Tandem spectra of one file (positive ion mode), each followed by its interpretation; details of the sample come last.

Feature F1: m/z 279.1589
strong (>30%): 149.0235 [C8H5O3+ loss of C8H18O]
weak (<5%): 279.1564 [C16H23O4+ precursor]
Interpretation: C16H23O4+; most likely C16H22O4 as [M+H]+. No structure assigned. Class: Benzene and substituted derivatives. Retention time: 1341 s.
Chance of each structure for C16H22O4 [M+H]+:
- Octyl hydrogen phthalate, CCCCCCCCOC(=O)c1ccccc1C(=O)O (0.28)
- Dibutyl phthalate, CCCCOC(=O)c1ccccc1C(=O)OCCCC (0.07)
- Diisobutyl phthalate, CC(C)COC(=O)c1ccccc1C(=O)OCC(C)C (0.06)
- something else (0.59)

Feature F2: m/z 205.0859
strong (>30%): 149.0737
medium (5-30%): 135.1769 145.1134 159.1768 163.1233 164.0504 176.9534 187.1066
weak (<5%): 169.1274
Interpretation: Tentative composition C12H13O3+. This scan alone may not settle the call. Much of the strong signal is not assigned to this ion. Retention time: 1343 s.

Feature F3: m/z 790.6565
strong (>30%): 262.2534 [C18H32N+]
medium (5-30%): 250.2534 [C17H32N+] 264.2689 [C18H34N+] 280.2640 [C18H34NO+] 612.6085 [C42H78NO+ loss of C6H10O6]
weak (<5%): 610.5932 628.6044 [C42H78NO2+ loss of C6H10O5]
Interpretation: A weak lead: HexCer 42:3;O2, C48H89NO8, [M+H-H2O]+. Retention time: 1344 s.

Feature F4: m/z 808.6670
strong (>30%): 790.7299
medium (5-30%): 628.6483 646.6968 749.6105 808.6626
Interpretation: Tentative composition C48H90NO8+. This scan alone may not settle the call. Much of the strong signal is not assigned to this ion. Retention time: 1346 s.

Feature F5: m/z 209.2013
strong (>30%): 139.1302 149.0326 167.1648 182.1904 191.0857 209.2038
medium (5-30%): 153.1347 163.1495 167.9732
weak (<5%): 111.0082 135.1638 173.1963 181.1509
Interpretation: Ion formula C13H25N2+; adduct and structure open. This scan alone may not settle the call. Retention time: 1346 s.

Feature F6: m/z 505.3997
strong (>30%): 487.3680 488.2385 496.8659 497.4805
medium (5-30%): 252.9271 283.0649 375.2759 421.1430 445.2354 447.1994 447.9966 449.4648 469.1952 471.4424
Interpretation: Tentative composition C30H53N2O4+. This scan alone may not settle the call. Much of the strong signal is not assigned to this ion. Retention time: 1350 s.

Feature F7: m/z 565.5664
strong (>30%): 282.2800 [C18H36NO+] 299.3068 [C18H39N2O+] 310.3112 [C20H40NO+] 327.3380 [C20H43N2O+]
medium (5-30%): 281.2963 [C18H37N2+] 309.3276 [C20H41N2+]
weak (<5%): 565.5678 [C36H73N2O2+ precursor]
Interpretation: [M+H]+ of C36H72N2O2; probably N-[2-(hexadecanoylamino)ethyl]octadecanamide, CCCCCCCCCCCCCCCCCC(=O)NCCNC(=O)CCCCCCCCCCCCCCC or a near isomer. Retention time: 1362 s.
Chance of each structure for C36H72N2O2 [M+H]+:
- N-[2-(hexadecanoylamino)ethyl]octadecanamide, CCCCCCCCCCCCCCCCCC(=O)NCCNC(=O)CCCCCCCCCCCCCCC (0.73)
- something else (0.27)

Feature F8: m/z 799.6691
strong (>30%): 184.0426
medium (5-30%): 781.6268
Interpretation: Ion formula C46H92N2O6P+; adduct and structure open. This scan alone may not settle the call. Retention time: 1363 s.

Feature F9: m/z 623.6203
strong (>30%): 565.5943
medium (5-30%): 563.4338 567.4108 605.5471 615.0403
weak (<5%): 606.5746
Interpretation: Likely inorganic or metal-containing ion. This scan alone may not settle the call. Retention time: 1366 s.

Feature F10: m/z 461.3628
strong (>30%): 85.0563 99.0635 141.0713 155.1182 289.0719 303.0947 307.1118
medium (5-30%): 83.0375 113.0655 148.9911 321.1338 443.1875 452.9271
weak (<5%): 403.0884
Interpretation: Ion formula C29H49O4+; adduct and structure open. This scan alone may not settle the call. Much of the strong signal is not assigned to this ion. Retention time: 1371 s.

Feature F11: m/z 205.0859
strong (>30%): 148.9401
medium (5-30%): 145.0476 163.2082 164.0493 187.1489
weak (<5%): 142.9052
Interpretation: Tentative composition C12H13O3+. This scan alone may not settle the call. Much of the strong signal is not assigned to this ion. Retention time: 1379 s.

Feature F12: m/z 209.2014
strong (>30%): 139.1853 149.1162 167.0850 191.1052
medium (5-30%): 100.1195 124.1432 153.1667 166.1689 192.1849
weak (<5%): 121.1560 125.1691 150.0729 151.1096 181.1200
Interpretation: Ion formula C13H25N2+; adduct and structure open. This scan alone may not settle the call. Much of the strong signal is not assigned to this ion. Retention time: 1381 s.

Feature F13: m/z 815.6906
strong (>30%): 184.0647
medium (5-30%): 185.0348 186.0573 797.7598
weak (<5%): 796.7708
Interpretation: A weak lead: SM 42:2;O2, C47H93N2O6P, [M+H]+. What was isolated is the M+2 isotope of that ion. Retention time: 1384 s.

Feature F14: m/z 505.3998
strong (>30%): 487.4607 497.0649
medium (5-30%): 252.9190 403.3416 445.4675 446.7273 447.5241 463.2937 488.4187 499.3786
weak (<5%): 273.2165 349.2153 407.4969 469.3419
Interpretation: Tentative composition C30H53N2O4+. This scan alone may not settle the call. Retention time: 1388 s.

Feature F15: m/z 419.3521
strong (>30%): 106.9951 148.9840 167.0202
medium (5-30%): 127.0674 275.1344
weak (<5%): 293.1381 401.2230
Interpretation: Tentative composition C27H47O3+. This scan alone may not settle the call. Much of the strong signal is not assigned to this ion. Retention time: 1398 s.

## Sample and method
Mass spectrometer: LTQ Velos ETD
Run type: pooled QC
Method: lipidomics LC-MS/MS positive mode
Title: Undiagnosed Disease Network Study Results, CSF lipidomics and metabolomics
